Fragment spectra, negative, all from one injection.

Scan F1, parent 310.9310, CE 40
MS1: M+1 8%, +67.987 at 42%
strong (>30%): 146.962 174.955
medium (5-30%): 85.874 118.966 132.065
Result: Likely inorganic or metal-containing ion. Confidence 0.65. Elutes at 228 s.

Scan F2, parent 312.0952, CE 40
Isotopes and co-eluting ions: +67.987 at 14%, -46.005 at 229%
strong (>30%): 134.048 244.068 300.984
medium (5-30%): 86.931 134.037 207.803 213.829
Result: Best ion formula, uncertain: C11H14N5O6-. Elutes at 226 s.

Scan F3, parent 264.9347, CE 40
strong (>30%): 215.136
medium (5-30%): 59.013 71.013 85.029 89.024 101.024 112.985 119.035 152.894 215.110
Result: Probably not a sample metabolite as such: salt cluster ion, C4H4O8Na2K-. A better scan would help confirm this. Confidence 0.83. The spectrum may be mixed. Elutes at 229 s.

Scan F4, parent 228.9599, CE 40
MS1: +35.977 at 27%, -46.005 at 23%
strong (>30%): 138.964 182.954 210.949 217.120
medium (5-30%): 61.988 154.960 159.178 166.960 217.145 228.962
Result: Likely inorganic or metal-containing ion. Confidence 0.80. Elutes at 228 s.

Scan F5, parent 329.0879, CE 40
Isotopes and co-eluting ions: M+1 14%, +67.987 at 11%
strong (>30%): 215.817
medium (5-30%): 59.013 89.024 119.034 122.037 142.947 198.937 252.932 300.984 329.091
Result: Composition C14H17O9-; not identified further. A better scan would help confirm this. Much of the strong signal is not assigned to this ion. Elutes at 226 s.

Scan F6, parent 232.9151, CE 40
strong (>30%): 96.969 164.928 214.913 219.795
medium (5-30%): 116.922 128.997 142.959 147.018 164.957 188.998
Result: Likely inorganic or metal-containing ion. Confidence 0.65. The spectrum may be mixed. Elutes at 230 s.

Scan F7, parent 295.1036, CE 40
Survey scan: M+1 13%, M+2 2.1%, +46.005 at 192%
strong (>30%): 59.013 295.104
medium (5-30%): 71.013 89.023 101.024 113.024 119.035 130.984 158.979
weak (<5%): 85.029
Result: No confident formula. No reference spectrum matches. Elutes at 229 s.

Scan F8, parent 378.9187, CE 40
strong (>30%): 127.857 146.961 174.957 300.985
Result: Likely inorganic or metal-containing ion. Confidence 0.65. The spectrum may be mixed. Elutes at 226 s.

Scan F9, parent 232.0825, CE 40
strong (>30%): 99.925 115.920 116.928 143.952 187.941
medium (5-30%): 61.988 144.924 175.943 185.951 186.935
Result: Likely inorganic or metal-containing ion. Confidence 0.80. The spectrum may be mixed. Elutes at 226 s.

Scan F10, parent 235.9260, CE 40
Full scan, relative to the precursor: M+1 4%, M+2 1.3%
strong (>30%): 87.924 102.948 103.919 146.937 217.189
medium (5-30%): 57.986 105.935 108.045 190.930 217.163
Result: Likely inorganic or metal-containing ion. Confidence 0.80. Elutes at 230 s.

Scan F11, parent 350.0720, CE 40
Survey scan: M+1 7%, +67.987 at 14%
strong (>30%): 150.041 [C5H4N5O-] 282.084
medium (5-30%): 130.087 133.016 218.185 251.867 300.994 344.896
Result: [M-H+HCOONa]- of C10H13N5O5; best candidate, uncertain: Guanosine, Nc1nc2c(ncn2C2OC(CO)C(O)C2O)c(=O)[nH]1. Class: Purine nucleosides. This ion alone may not settle the call. Confidence 0.59. Elutes at 236 s.

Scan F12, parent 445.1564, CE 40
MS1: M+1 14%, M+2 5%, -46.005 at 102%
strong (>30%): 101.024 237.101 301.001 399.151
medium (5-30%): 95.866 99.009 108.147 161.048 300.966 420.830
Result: Best ion formula, uncertain: C16H29O14-. Much of the strong signal is not assigned to this ion. Elutes at 234 s.

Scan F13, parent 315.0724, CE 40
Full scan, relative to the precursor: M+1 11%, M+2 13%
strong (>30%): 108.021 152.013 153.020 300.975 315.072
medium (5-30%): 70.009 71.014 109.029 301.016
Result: No confident formula. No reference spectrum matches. Elutes at 226 s.

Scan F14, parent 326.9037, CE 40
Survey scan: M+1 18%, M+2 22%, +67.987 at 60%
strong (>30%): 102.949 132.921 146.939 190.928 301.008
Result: Likely inorganic or metal-containing ion. Confidence 0.80. Elutes at 228 s.

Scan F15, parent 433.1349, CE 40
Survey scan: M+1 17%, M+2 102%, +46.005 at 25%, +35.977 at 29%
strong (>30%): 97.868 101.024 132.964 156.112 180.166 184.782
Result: Best ion formula, uncertain: C18H25O12-. Much of the strong signal is not assigned to this ion. Elutes at 235 s.

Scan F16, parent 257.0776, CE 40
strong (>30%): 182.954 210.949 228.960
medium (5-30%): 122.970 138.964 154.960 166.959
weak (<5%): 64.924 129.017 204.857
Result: Likely inorganic or metal-containing ion. Confidence 0.80. The spectrum may be mixed. Elutes at 229 s.

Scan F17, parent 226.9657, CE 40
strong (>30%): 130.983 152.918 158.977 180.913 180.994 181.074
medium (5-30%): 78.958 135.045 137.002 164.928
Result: Likely inorganic or metal-containing ion. A better scan would help confirm this. Confidence 0.78. The spectrum may be mixed. Elutes at 233 s.

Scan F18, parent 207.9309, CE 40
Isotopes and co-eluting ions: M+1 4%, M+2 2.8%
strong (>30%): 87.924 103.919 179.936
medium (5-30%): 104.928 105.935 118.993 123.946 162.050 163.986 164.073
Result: Likely inorganic or metal-containing ion. Confidence 0.80. Elutes at 228 s.

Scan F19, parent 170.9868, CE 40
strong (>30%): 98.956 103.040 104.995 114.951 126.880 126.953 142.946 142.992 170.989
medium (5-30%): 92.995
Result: Precursor loses CO to 142.992. No confident formula. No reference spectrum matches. The spectrum may be mixed. Elutes at 232 s.

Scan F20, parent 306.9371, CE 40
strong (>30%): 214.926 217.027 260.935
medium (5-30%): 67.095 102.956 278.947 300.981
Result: Likely inorganic or metal-containing ion. Confidence 0.80. The spectrum may be mixed. Elutes at 229 s.

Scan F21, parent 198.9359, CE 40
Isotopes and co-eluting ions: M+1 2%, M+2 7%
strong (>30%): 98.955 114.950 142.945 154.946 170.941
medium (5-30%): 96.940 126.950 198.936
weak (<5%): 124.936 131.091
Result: Likely inorganic or metal-containing ion. Confidence 0.80. Elutes at 232 s.

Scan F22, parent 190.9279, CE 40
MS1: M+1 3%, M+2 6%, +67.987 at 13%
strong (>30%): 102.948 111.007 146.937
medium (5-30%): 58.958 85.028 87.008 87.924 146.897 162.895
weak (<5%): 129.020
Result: Likely inorganic or metal-containing ion. Confidence 0.80. Elutes at 235 s.

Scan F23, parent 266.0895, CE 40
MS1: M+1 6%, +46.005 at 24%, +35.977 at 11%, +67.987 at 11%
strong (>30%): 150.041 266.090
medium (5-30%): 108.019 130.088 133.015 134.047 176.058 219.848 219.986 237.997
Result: No confident formula. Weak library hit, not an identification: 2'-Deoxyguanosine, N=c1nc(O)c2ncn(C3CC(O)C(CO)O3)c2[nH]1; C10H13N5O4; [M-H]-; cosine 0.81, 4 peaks. Elutes at 230 s.

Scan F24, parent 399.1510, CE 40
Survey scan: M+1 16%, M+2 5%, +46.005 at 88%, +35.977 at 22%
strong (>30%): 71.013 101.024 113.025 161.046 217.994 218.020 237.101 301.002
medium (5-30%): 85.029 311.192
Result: No confident formula. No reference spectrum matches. Elutes at 227 s.

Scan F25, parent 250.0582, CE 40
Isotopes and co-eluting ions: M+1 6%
strong (>30%): 134.046 [C5H4N5-]
medium (5-30%): 93.872 104.120 107.096 115.004 [C4H3O4-] 126.021 221.926 250.061
Result: Best ion formula, uncertain: C9H8N5O4-. A better scan would help confirm this. Confidence 0.69. Elutes at 230 s.
Candidates for C9H9N5O4 [M-H]-, with the chance of each: 2-(9H-purin-6-ylamino)butanedioic acid, O=C(O)CC(Nc1ncnc2[nH]cnc12)C(=O)O, p=22%; 2-(6-aminopurin-9-yl)butanedioic acid, Nc1ncnc2c1ncn2C(CC(=O)O)C(=O)O, p=7%; none of these, p=71%

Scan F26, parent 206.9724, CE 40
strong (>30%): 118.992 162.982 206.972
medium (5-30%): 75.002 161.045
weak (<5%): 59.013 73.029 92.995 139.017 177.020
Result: Precursor loses CO2 to 162.982. No confident formula. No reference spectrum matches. The spectrum may be mixed. Elutes at 229 s.

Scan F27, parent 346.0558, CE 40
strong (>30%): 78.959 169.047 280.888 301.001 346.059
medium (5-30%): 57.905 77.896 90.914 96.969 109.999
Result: Likely formula C10H14N5O7P ([M-H]-, ion C10H13N5O7P-). Elutes at 232 s.

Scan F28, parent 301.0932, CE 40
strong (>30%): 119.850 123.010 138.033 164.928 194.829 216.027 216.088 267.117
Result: Best ion formula, uncertain: C13H17O8-. The spectrum may be mixed. Elutes at 231 s.

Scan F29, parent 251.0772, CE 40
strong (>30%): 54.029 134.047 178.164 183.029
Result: Best ion formula, uncertain: C9H15O8-. Much of the strong signal is not assigned to this ion. The spectrum may be mixed. Elutes at 230 s.

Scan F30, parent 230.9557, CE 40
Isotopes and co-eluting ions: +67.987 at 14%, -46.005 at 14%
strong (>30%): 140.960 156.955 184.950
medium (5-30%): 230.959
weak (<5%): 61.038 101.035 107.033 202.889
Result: Likely inorganic or metal-containing ion. Confidence 0.80. Elutes at 235 s.

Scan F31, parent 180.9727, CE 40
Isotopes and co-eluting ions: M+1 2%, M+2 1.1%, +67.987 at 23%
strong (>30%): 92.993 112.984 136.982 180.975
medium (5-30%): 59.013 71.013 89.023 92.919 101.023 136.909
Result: Likely inorganic or metal-containing ion. Confidence 0.80. Elutes at 230 s.

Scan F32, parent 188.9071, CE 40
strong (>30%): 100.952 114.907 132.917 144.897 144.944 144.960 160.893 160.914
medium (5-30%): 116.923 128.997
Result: Likely inorganic or metal-containing ion. Confidence 0.80. The spectrum may be mixed. Elutes at 228 s.

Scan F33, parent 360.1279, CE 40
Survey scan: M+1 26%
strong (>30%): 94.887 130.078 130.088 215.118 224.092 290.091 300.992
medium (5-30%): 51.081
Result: Best ion formula, uncertain: C13H23NNaO9-. This ion alone may not settle the call. Elutes at 229 s.

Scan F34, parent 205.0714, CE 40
strong (>30%): 125.023 [C6H5O3- (C2H8O3 lost)]
medium (5-30%): 71.049 [C4H7O-] 81.034 [C5H5O-] 87.008 [C3H3O3-] 99.044 [C5H7O2-] 101.023 [C4H5O3-] 117.002 120.991 158.952 187.024
Result: Best ion formula, uncertain: C8H13O6-. Confidence 0.60. The spectrum may be mixed. Elutes at 227 s.

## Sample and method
Species: Triticum aestivum
Instrument: Thermo Q Exactive HF-X Orbitrap
Extract: 80% methanol
Material: grain
Strain: Zhoumai 22
Method: negative polarity, C18
Sample metadata: cultivar: ZM22; sample source: wheat grains
Data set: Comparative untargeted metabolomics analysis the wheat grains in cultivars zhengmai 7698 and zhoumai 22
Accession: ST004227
